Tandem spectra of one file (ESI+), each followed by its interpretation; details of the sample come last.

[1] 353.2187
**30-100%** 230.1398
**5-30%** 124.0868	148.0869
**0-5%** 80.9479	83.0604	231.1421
By mass alone: 148.0869 C8H10N3+, 124.0868 C6H10N3+. Retention time: 11.8 min.

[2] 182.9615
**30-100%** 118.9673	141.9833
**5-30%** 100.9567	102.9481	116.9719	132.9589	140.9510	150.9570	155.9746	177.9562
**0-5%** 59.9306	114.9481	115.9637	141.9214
Likely inorganic or metal-containing ion. Retention time: 11.9 min.

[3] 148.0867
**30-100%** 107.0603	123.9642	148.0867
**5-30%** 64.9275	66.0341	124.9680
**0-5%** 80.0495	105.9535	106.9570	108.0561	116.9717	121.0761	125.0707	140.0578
Composition C8H10N3+; not identified further. Retention time: 11.8 min.

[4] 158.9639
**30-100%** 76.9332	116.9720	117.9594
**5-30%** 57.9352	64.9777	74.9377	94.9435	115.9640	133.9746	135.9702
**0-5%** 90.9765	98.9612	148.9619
Likely inorganic or metal-containing ion. Retention time: 11.8 min.

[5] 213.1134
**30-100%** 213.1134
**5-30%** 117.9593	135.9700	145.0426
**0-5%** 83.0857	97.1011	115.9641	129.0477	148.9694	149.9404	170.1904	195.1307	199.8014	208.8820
Likely inorganic or metal-containing ion. This scan alone may not settle the call. Retention time: 11.8 min.

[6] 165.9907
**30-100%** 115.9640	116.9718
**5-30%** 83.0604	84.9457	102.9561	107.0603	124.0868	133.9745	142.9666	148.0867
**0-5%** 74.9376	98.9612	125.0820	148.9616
Likely inorganic or metal-containing ion. Retention time: 11.9 min.

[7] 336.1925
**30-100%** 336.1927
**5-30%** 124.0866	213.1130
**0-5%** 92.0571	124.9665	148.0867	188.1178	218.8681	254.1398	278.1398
Ion formula probably C18H22N7+. Retention time: 11.9 min.
Peak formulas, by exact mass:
- 124.0866 C6H10N3+
- 148.0867 C8H10N3+
- 188.1178 C11H14N3+
- 213.1130 C12H13N4+
- 254.1398 C14H16N5+ loss of C4H6N2
- 278.1398 C16H16N5+ loss of C2H6N2
- 336.1927 C18H22N7+ (precursor)

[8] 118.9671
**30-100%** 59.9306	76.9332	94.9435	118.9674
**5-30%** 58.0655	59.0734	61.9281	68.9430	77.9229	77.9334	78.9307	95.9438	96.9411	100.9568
Likely inorganic or metal-containing ion. Retention time: 11.9 min.

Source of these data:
Source: Homo sapiens
Acquired on: Q Exactive
Sample: extract: ethanol-water (9:1); method: C18 reverse phase, positive mode, Q Exactive; time: visit 1; treatment: sleep restriction/sleep loss; material: stool
Study: ONR Primary - Stool
Tags: metabolomics, GNPS, Humans, Sleep
